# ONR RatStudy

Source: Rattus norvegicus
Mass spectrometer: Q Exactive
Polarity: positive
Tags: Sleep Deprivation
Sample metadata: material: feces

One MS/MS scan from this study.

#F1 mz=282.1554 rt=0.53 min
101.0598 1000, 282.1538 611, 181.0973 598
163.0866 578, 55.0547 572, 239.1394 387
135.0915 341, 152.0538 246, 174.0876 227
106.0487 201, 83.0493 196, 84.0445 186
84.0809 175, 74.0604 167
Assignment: Fragments with one fitting formula: 135.0915 C8H11N2+, 84.0809 C5H10N+, 74.0604 C3H8NO+, 55.0547 C4H7+. Formula candidates: C12H20N5O3+ (88% of fragment height).
